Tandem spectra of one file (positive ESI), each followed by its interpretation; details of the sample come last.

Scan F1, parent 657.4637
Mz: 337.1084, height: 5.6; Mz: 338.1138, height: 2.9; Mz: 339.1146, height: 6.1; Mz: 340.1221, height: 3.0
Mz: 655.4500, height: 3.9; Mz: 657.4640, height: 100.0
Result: Best ion formula, uncertain: C34H66NaO10+. This ion alone may not settle the call. Retention time: 8.5 min.

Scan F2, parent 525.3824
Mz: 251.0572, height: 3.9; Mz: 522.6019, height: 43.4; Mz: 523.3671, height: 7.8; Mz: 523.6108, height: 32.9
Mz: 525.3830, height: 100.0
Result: Best ion formula, uncertain: C28H54NaO7+. A better scan would help confirm this. Retention time: 8.6 min.

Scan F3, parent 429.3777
Mz: 81.0688, height: 7.6, ann: C6H9+; Mz: 95.0860, height: 8.3, ann: C7H11+; Mz: 109.1038, height: 4.7; Mz: 135.1208, height: 5.0
Mz: 147.1178, height: 11.6, ann: C11H15+; Mz: 157.1036, height: 9.4; Mz: 159.1191, height: 7.5; Mz: 163.1124, height: 7.2, ann: C11H15O+
Mz: 173.1351, height: 4.3; Mz: 175.1122, height: 18.1, ann: C12H15O+; Mz: 393.3528, height: 9.1, ann: C29H45+ (loss of 2 H2O); Mz: 411.3664, height: 21.2, ann: C29H47O+ (loss of H2O)
Mz: 412.3725, height: 7.6; Mz: 429.3765, height: 100.0, ann: C29H49O2+ precursor
Result: Ion C29H49O2+, likely [M+H]+ of C29H48O2; structure open. Class: Steroids and steroid derivatives. A better scan would help confirm this. (p = 0.75). Retention time: 9.4 min.
Ranked candidates for C29H48O2 [M+H]+: CCC(CCC(C)C1CCC2C3C(=O)C=C4CC(O)CCC4(C)C3CCC12C)C(C)C: 36%; CCC(CCC(C)C1CCC2C3C(C=O)=C4CC(O)CCC4(C)C3CCC12C)C(C)C: 7%; CCC(CCC(C)C1CCC2C3C(=O)C(=O)C4CCCCC4(C)C3CCC12C)C(C)C: 3%; 1alpha-Hydroxyvitamin D5, C=C1C(=CC=C2CCCC3(C)C2CCC3C(C)CCC(CC)C(C)C)CC(O)CC1O: 3%; none of these: 51%

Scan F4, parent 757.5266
Mz: 117.0911, height: 3.5, ann: C6H13O2+; Mz: 157.1067, height: 2.0; Mz: 175.1346, height: 2.4; Mz: 186.1264, height: 3.8
Mz: 233.1735, height: 1.3; Mz: 389.2570, height: 3.1; Mz: 447.3033, height: 2.7; Mz: 505.3372, height: 3.0
Mz: 506.3452, height: 1.3; Mz: 563.3782, height: 2.9; Mz: 621.4260, height: 3.1; Mz: 679.4639, height: 2.2
Mz: 737.5094, height: 2.0; Mz: 757.5258, height: 100.0, ann: C42H75N2NaO6P+ precursor
Result: Best ion formula, uncertain: C42H75N2NaO6P+. This ion alone may not settle the call. (p = 0.88). Retention time: 9.4 min.

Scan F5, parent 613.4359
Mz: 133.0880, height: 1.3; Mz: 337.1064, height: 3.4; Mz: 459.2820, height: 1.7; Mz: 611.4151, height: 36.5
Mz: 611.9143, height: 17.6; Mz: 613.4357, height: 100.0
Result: Composition C32H62NaO9+; not identified further. This ion alone may not settle the call. Retention time: 8.5 min.

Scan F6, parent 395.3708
Mz: 81.0713, height: 30.1, ann: C6H9+; Mz: 105.0713, height: 28.9, ann: C8H9+; Mz: 107.0864, height: 19.0, ann: C8H11+; Mz: 109.1015, height: 33.3, ann: C8H13+
Mz: 131.0871, height: 24.4, ann: C10H11+; Mz: 133.1014, height: 51.3, ann: C10H13+; Mz: 143.0874, height: 20.2, ann: C11H11+; Mz: 145.1023, height: 100.0, ann: C11H13+
Mz: 147.1188, height: 49.7, ann: C11H15+; Mz: 157.1041, height: 27.4; Mz: 159.1192, height: 80.9; Mz: 173.1342, height: 20.6, ann: C13H17+
Mz: 199.1512, height: 19.5; Mz: 395.3711, height: 73.8, ann: C29H47+ precursor
Result: Ion C29H47+, likely [M+H-2H2O]+ of C29H50O2; structure open. (p = 0.89). Retention time: 9.3 min.

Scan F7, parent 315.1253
Mz: 105.0345, height: 35.0, ann: C7H5O+; Mz: 106.0375, height: 6.1; Mz: 149.0611, height: 100.0, ann: C9H9O2+ (loss of C9H10O3); Mz: 150.0646, height: 10.7
Mz: 313.3289, height: 3.3
Result: Likely Diethylene glycol dibenzoate, O=C(OCCOCCOC(=O)c1ccccc1)c1ccccc1 or a close isomer (C18H18O5, [M+H]+). (p = 0.89). Retention time: 9.0 min.
Ranked candidates for C18H18O5 [M+H]+: Diethylene glycol dibenzoate, O=C(OCCOCCOC(=O)c1ccccc1)c1ccccc1: 45%; none of these: 55%

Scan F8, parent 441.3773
Mz: 95.0860, height: 2.3, ann: C7H11+; Mz: 121.1022, height: 3.5, ann: C9H13+; Mz: 123.1174, height: 3.0, ann: C9H15+; Mz: 135.1196, height: 4.0
Mz: 149.0981, height: 3.9, ann: C10H13O+; Mz: 177.1651, height: 3.9, ann: C13H21+; Mz: 189.1686, height: 3.3; Mz: 215.1803, height: 2.7, ann: C16H23+
Mz: 233.1937, height: 4.3; Mz: 235.1731, height: 5.0; Mz: 287.2394, height: 12.7, ann: C20H31O+ (loss of C10H18O); Mz: 423.3663, height: 3.8, ann: C30H47O+ (loss of H2O)
Mz: 438.3456, height: 2.6; Mz: 441.3773, height: 100.0, ann: C30H49O2+ precursor
Result: Likely 11-oxo-alpha-amyrin, CC1CCC2(C)CCC3(C)C(=CC(=O)C4C5(C)CCC(O)C(C)(C)C5CCC43C)C2C1C (C30H48O2, [M+H]+). (p = 0.70). Retention time: 8.9 min.
Ranked candidates for C30H48O2 [M+H]+: 11-oxo-alpha-amyrin, CC1CCC2(C)CCC3(C)C(=CC(=O)C4C5(C)CCC(O)C(C)(C)C5CCC43C)C2C1C: 70%; 11-oxo-beta-amyrin, CC1(C)CCC2(C)CCC3(C)C(=CC(=O)C4C5(C)CCC(O)C(C)(C)C5CCC43C)C2C1: 16%; none of these: 14%

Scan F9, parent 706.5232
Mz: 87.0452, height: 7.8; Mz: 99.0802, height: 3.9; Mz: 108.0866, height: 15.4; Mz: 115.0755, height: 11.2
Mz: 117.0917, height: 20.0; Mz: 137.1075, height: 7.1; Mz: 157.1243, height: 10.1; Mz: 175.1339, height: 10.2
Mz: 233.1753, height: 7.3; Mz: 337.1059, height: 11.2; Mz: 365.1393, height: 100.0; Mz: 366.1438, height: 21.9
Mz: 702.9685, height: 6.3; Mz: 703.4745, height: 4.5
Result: Fragments with one fitting formula: 157.1243 C9H17O2+, 87.0452 C4H7O2+. No formula scored well. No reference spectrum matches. Retention time: 9.2 min.

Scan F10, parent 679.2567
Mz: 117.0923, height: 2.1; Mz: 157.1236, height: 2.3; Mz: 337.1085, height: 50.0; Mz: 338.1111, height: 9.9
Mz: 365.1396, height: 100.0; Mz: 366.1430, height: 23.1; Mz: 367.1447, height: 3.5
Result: Formula candidates: C33H43O15+, score 0.36. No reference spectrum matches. Retention time: 9.0 min.

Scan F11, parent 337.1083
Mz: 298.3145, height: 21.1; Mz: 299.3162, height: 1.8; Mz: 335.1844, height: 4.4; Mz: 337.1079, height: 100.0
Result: Best ion formula, uncertain: C18H18NaO5+. A better scan would help confirm this. Retention time: 9.1 min.

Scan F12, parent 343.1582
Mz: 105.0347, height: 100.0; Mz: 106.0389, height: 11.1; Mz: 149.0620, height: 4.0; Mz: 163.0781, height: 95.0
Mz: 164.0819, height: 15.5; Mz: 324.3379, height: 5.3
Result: Best ion formula, uncertain: C20H23O5+. This ion alone may not settle the call. Retention time: 8.6 min.

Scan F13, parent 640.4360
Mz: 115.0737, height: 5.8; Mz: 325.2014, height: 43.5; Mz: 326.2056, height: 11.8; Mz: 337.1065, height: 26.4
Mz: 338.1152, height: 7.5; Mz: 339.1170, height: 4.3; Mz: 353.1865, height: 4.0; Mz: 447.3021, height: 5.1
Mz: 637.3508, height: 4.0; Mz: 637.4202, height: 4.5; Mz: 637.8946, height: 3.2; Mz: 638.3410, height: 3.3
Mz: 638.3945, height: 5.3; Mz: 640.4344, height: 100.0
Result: Formula candidates: C35H63NO7P+, score 0.35. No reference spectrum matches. Retention time: 8.7 min.

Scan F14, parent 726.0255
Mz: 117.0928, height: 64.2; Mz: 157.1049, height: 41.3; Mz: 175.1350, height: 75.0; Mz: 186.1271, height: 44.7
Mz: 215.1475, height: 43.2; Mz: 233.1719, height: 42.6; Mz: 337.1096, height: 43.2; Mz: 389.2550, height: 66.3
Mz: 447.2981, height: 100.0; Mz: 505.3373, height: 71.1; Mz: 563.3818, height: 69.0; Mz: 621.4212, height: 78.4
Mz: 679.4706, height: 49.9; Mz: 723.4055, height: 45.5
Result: Fragments with one fitting formula: 117.0928 C6H13O2+. No formula scored well. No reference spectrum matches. Retention time: 9.2 min.

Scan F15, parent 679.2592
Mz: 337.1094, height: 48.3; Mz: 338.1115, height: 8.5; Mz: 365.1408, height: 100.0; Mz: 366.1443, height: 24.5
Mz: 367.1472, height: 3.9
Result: Formula candidates: C33H43O15+, score 0.47; C31H44NaO15+, score 0.12. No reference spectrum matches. Retention time: 8.5 min.

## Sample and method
Organism: Homo sapiens
Mass spectrometer: maXis
Preparation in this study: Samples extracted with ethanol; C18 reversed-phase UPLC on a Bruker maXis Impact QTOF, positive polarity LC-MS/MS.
Material: oral cavity swab
Method: C18 RP-UPLC maXis Impact positive mode
Clinical group: healthy late preterm infant
Tags: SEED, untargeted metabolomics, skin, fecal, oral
